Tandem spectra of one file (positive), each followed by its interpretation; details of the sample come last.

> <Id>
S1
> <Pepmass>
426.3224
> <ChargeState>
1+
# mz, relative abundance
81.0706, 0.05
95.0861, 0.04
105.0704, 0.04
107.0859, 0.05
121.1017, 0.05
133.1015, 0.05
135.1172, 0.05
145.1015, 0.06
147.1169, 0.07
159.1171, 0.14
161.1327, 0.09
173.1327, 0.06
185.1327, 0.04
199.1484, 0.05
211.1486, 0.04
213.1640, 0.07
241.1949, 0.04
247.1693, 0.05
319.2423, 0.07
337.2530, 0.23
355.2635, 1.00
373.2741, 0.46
[M+NH4]+ of C24H40O5, probably Muricholic acid, CC(CCC(=O)O)C1CCC2C3C(O)C(O)C4CC(O)CCC4(C)C3CCC12C. Class: Steroids and steroid derivatives. Estimated probability 0.73. Eluted at 7.0 min.
Peaks: 373.2741 C24H37O3+ loss of 2 H2O + NH3 | 355.2635 C24H35O2+ loss of H9NO3 | 337.2530 C24H33O+ loss of H11NO4 | 213.1640 C16H21+ | 199.1484 C15H19+ | 173.1327 C13H17+ | 161.1327 C12H17+ | 159.1171 C12H15+ | 147.1169 C11H15+ | 145.1015 C11H13+ | 135.1172 C10H15+ | 133.1015 C10H13+ | 121.1017 C9H13+ | 107.0859 C8H11+ | 95.0861 C7H11+ | 81.0706 C6H9+
Candidates for C24H40O5 [M+NH4]+, with the chance of each: Muricholic acid, CC(CCC(=O)O)C1CCC2C3C(O)C(O)C4CC(O)CCC4(C)C3CCC12C (73%) | CC(CCC(=O)O)C1CCC2C3C(O)CC4CC(O)CCC4(C)C3C(O)CC12C (5%) | something else (22%)

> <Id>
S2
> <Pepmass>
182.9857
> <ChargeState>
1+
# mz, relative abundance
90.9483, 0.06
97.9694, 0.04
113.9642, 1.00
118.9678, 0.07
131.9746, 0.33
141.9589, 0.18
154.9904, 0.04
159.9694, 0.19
Reads as inorganic or metal-containing ion. Estimated probability 0.80. Eluted at 9.7 min.

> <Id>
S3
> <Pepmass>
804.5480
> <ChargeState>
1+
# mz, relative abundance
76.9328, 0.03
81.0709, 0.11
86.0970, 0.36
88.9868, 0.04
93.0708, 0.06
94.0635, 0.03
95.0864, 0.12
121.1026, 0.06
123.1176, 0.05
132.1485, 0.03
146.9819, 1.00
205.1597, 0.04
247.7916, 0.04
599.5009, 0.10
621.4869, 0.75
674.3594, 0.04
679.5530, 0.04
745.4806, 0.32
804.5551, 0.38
A weak lead: PC 36:4, C44H80NO8P, [M+Na]+. Estimated probability 0.58. Eluted at 9.9 min.
Peaks: 804.5551 precursor | 745.4806 C41H71NaO8P+ loss of C3H9N | 599.5009 C37H68NaO4+ | 146.9819 C2H5NaO4P+ | 123.1176 C9H15+ | 95.0864 C7H11+ | 93.0708 C7H9+ | 86.0970 C5H12N+ | 81.0709 C6H9+

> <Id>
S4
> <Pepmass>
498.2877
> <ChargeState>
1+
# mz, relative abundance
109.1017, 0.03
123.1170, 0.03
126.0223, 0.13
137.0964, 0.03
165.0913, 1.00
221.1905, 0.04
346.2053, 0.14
Likely formula C26H43NO6S ([M+H]+, ion C26H44NO6S+). Class: Prenol lipids. Estimated probability 0.85. Eluted at 8.6 min.
Peaks: 346.2053 C17H32NO4S+ | 165.0913 C10H13O2+ | 126.0223 C2H8NO3S+
Candidates for C26H43NO6S [M+H]+, with the chance of each: Cc1c(C)c2c(c(C)c1O)CCC(C)(CCCC(C)CCCC(C)C(=O)NCCS(=O)(=O)O)O2 (in silico) (16%) | something else (84%)

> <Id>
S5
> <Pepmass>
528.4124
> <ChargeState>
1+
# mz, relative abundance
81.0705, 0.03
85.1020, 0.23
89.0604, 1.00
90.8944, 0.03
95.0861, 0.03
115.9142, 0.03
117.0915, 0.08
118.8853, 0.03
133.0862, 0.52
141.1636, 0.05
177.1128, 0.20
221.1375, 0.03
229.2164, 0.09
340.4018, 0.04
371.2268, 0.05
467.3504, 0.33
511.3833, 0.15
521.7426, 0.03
[M+NH4]+ of C26H54O9; a weak lead is CCCCCCCCCCOCCOCCOCCOCCOCCOCCOCCOCCO or something close to it. Estimated probability 0.57. Eluted at 9.5 min.
Peaks: 511.3833 C26H55O9+ loss of NH3 | 229.2164 C14H29O2+ | 177.1128 C8H17O4+ | 141.1636 C10H21+ | 133.0862 C6H13O3+ | 117.0915 C6H13O2+ | 89.0604 C4H9O2+ | 85.1020 C6H13+
Candidates for C26H54O9 [M+NH4]+, with the chance of each: CCCCCCCCCCOCCOCCOCCOCCOCCOCCOCCOCCO (57%) | CC(C)CCCCCCCOCCOCCOCCOCCOCCOCCOCCOCCO (4%) | something else (39%)

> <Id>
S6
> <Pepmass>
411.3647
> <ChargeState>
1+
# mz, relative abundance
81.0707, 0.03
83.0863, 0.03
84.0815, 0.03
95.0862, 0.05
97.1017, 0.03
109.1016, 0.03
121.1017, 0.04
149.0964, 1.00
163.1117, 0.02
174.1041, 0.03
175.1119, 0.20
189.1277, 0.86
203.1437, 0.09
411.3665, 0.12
[M+H]+ of C29H46O; a weak lead is CC(C)=CCCC(C)CCCC(C)=CCCC1(C)CCc2cc(C)c(C)c(C)c2O1 or something close to it. Estimated probability 0.51. Eluted at 9.4 min.
Peaks: 411.3665 precursor | 203.1437 C14H19O+ | 189.1277 C13H17O+ | 175.1119 C12H15O+ | 149.0964 C10H13O+ | 95.0862 C7H11+
Candidates, with the chance of each: CC(C)=CCCC(C)CCCC(C)=CCCC1(C)CCc2cc(C)c(C)c(C)c2O1 as [M+H]+ (9%) | CC(C)=CCCC(C)CCCC(C)CCCC1(C)CCc2c(C)c(O)c(C)c(C)c2O1 as [M+H-H2O]+ (6%) | CC(C)=CCCC(C)CCCC(C)=CCCC1(C)CCc2c(C)cc(C)c(C)c2O1 as [M+H]+ (in silico) (3%) | something else (82%)

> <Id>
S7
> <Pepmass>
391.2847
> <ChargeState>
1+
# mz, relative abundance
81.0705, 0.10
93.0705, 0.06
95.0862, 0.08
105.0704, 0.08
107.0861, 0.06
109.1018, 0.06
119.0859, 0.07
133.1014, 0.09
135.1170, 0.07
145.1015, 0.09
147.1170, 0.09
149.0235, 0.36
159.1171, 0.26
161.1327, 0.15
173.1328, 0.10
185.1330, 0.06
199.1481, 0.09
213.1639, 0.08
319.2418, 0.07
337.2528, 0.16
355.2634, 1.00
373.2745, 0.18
[M+H]+ of C24H38O4; probably 12-Ketolithocholic acid, CC(CCC(=O)O)C1CCC2C3CCC4CC(O)CCC4(C)C3CC(=O)C12C or a near isomer. Class: Steroids and steroid derivatives. Estimated probability 0.73. Eluted at 6.9 min.
Peaks: 373.2745 C24H37O3+ loss of H2O | 355.2634 C24H35O2+ loss of 2 H2O | 337.2528 C24H33O+ loss of 3 H2O | 319.2418 C24H31+ loss of H8O4 | 213.1639 C16H21+ | 199.1481 C15H19+ | 185.1330 C14H17+ | 173.1328 C13H17+ | 161.1327 C12H17+ | 159.1171 C12H15+ | 149.0235 C8H5O3+ | 147.1170 C11H15+ | 145.1015 C11H13+ | 135.1170 C10H15+ | 133.1014 C10H13+ | 119.0859 C9H11+ | 109.1018 C8H13+ | 107.0861 C8H11+ | 105.0704 C8H9+ | 95.0862 C7H11+ | 93.0705 C7H9+ | 81.0705 C6H9+
Candidates for C24H38O4 [M+H]+, with the chance of each: 12-Ketolithocholic acid, CC(CCC(=O)O)C1CCC2C3CCC4CC(O)CCC4(C)C3CC(=O)C12C (28%) | 3beta-Hydroxy-11-oxo-5beta-cholan-24-oic Acid, CC(CCC(=O)O)C1CCC2C3CCC4CC(O)CCC4(C)C3C(=O)CC12C (12%) | 3alpha,7beta-Dihydroxy-5beta-chol-22-en-24-oic Acid, CC(C=CC(=O)O)C1CCC2C3C(O)CC4CC(O)CCC4(C)C3CCC12C (6%) | 7beta-Hydroxy-12-oxo-5beta-cholan-24-oic Acid, CC(CCC(=O)O)C1CCC2C3C(O)CC4CCCCC4(C)C3CC(=O)C12C (5%) | something else (49%)

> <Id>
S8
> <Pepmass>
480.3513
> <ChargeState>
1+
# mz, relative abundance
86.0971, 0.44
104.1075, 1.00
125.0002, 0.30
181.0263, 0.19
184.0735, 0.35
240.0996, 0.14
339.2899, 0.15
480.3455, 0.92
Fragments with one fitting formula: 104.1075 C5H14NO+, 86.0971 C5H12N+. Eluted at 9.6 min.

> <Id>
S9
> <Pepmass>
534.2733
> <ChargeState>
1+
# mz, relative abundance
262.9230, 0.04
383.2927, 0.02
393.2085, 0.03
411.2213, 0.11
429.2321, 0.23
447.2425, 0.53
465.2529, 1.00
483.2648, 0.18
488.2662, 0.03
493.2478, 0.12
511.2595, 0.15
Candidate ion formulas, none certain: C27H41N3O6P+, score 0.09. Eluted at 7.3 min.

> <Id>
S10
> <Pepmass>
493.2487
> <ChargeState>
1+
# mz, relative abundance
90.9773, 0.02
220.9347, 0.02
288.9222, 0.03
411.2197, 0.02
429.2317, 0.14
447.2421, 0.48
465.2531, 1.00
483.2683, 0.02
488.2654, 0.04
Losses from the precursor: CO to 465.2531, CH2O2 + H2O to 429.2317. Eluted at 7.4 min.

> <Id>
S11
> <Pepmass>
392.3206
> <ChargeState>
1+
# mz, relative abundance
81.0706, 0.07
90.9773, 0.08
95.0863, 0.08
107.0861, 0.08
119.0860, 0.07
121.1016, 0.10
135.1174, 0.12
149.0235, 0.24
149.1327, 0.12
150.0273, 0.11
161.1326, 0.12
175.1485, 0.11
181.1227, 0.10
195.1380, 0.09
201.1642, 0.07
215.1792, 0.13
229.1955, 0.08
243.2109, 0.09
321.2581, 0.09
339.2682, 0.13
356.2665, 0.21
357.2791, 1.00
Fragments with one fitting formula: 161.1326 C12H17+, 149.1327 C11H17+, 135.1174 C10H15+, 121.1016 C9H13+, 119.0860 C9H11+, 107.0861 C8H11+, 95.0863 C7H11+, 81.0706 C6H9+. Eluted at 7.5 min.

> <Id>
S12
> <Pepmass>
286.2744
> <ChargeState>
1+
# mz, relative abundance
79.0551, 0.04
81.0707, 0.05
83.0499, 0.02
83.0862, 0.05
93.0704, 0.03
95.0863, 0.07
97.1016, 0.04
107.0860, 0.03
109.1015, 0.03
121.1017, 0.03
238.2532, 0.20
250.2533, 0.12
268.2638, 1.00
Likely formula C17H35NO2 ([M+H]+, ion C17H36NO2+). Class: Organooxygen compounds. Estimated probability 1.00. Eluted at 8.6 min.
Peaks: 268.2638 C17H34NO+ loss of H2O | 250.2533 C17H32N+ loss of 2 H2O | 238.2532 C16H32N+ loss of CH4O2 | 95.0863 C7H11+ | 83.0862 C6H11+ | 81.0707 C6H9+ | 79.0551 C6H7+

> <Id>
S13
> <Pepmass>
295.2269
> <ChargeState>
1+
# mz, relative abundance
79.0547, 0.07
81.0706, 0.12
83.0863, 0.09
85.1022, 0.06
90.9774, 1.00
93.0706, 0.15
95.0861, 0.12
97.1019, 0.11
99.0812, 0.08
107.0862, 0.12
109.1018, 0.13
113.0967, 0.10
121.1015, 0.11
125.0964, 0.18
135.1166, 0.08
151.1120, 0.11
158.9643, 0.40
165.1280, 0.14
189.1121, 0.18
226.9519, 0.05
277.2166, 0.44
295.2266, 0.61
Likely formula C18H30O3 ([M+H]+, ion C18H31O3+). Estimated probability 0.75. Eluted at 7.3 min.
Peaks: 295.2266 precursor | 277.2166 C18H29O2+ loss of H2O | 165.1280 C11H17O+ | 151.1120 C10H15O+ | 135.1166 C10H15+ | 125.0964 C8H13O+ | 121.1015 C9H13+ | 113.0967 C7H13O+ | 109.1018 C8H13+ | 107.0862 C8H11+ | 99.0812 C6H11O+ | 97.1019 C7H13+ | 95.0861 C7H11+ | 93.0706 C7H9+ | 85.1022 C6H13+ | 83.0863 C6H11+ | 81.0706 C6H9+ | 79.0547 C6H7+

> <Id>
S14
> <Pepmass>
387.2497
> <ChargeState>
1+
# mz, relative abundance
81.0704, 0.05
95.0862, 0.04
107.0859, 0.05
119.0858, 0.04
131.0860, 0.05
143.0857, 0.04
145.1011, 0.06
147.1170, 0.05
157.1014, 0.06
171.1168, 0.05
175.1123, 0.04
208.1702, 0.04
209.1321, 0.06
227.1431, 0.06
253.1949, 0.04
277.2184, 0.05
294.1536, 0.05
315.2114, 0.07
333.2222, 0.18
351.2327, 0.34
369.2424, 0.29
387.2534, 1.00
Fragments with one fitting formula: 171.1168 C13H15+, 157.1014 C12H13+, 147.1170 C11H15+, 145.1011 C11H13+, 143.0857 C11H11+, 131.0860 C10H11+, 119.0858 C9H11+, 107.0859 C8H11+, 95.0862 C7H11+, 81.0704 C6H9+. Eluted at 6.9 min.

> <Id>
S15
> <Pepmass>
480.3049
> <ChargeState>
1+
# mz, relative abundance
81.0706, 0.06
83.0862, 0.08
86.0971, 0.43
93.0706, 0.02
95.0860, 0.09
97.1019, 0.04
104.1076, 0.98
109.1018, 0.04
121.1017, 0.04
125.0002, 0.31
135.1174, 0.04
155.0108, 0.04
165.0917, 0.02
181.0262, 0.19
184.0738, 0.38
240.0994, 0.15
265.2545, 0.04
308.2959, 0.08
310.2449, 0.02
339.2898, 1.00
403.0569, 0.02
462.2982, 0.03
Fragments with one fitting formula: 104.1076 C5H14NO+, 95.0860 C7H11+, 86.0971 C5H12N+, 83.0862 C6H11+, 81.0706 C6H9+. Candidate ion formulas, none certain: C23H43N3NaO6+, score 0.26. Eluted at 9.5 min.

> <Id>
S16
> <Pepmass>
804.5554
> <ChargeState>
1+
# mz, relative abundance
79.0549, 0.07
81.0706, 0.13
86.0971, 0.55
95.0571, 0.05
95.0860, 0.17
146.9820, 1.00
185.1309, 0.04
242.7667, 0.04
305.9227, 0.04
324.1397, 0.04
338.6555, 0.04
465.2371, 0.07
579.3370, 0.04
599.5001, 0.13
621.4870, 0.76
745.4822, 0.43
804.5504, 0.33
A weak lead: PC 36:4, C44H80NO8P, [M+Na]+. Estimated probability 0.58. Eluted at 9.9 min.
Peaks: 804.5504 precursor | 745.4822 C41H71NaO8P+ loss of C3H9N | 599.5001 C37H68NaO4+ | 146.9820 C2H5NaO4P+ | 95.0860 C7H11+ | 86.0971 C5H12N+ | 81.0706 C6H9+ | 79.0549 C6H7+

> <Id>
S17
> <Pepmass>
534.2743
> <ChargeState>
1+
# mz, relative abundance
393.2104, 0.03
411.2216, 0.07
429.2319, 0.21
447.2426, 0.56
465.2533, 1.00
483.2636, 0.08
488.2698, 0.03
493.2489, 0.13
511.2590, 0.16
Candidate ion formulas, none certain: C25H44NO9S+, score 0.58. If C25H44NO9S+: fragments: 493.2489 C23H41O9S+, 465.2533 C22H41O8S+, 447.2426 C22H39O7S+, 429.2319 C22H37O6S+, 411.2216 C22H35O5S+. Eluted at 7.2 min.

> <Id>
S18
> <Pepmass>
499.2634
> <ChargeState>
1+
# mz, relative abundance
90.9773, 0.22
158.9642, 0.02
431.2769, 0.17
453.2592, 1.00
Losses from the precursor: CH2O2 to 453.2592. Candidate ion formulas, none certain: C24H39N2O9+, score 0.19. Eluted at 7.4 min.

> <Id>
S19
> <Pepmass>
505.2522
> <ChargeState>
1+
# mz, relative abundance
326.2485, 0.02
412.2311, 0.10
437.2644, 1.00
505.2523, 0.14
Candidate ion formulas, none certain: C30H37N2O3S+, score 0.13. Eluted at 9.0 min.

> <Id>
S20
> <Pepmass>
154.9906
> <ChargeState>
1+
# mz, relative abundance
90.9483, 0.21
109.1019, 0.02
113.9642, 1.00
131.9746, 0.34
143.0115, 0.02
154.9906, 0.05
Reads as inorganic or metal-containing ion. Estimated probability 0.80. Eluted at 9.7 min.

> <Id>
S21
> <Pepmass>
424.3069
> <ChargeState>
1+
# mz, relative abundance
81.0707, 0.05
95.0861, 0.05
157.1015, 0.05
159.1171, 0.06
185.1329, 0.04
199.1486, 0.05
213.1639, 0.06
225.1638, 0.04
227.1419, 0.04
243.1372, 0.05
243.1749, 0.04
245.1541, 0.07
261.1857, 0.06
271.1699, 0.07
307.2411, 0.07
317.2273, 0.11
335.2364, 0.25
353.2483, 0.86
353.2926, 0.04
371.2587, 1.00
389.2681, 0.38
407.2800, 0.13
[M+NH4]+ of C24H38O5; probably CC(CCC(=O)O)C1CCC2C3C(=O)C(O)C4CC(O)CCC4(C)C3CCC12C or a near isomer. Class: Steroids and steroid derivatives. Estimated probability 0.71. Eluted at 7.2 min.
Peaks: 407.2800 C24H39O5+ loss of NH3 | 389.2681 C24H37O4+ loss of H2O + NH3 | 371.2587 C24H35O3+ loss of 2 H2O + NH3 | 353.2483 C24H33O2+ loss of H9NO3 | 335.2364 C24H31O+ loss of H11NO4 | 261.1857 C17H25O2+ | 225.1638 C17H21+ | 213.1639 C16H21+ | 199.1486 C15H19+ | 159.1171 C12H15+ | 157.1015 C12H13+ | 95.0861 C7H11+ | 81.0707 C6H9+
Candidates for C24H38O5 [M+NH4]+, with the chance of each: CC(CCC(=O)O)C1CCC2C3C(=O)C(O)C4CC(O)CCC4(C)C3CCC12C (14%) | something else (86%)

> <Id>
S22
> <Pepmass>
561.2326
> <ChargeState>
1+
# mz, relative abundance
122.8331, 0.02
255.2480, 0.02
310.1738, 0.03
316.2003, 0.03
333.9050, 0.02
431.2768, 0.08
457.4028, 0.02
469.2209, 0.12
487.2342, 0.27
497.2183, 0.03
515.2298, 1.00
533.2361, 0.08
Losses from the precursor: CH2O2 to 515.2298, C2H2O3 to 487.2342. Candidate ion formulas, none certain: C28H34N4NaO7+, score 0.27; C23H38N4O10P+, score 0.21. Eluted at 7.1 min.

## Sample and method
Source: Mus musculus
Acquired on: Q Exactive
Sample: extract: methanol-water (4:1); health: healthy; method: C18 reverse phase, positive ESI, Q Exactive; material: feces
Data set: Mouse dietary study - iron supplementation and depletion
Keywords: Dietary study, iron, metals
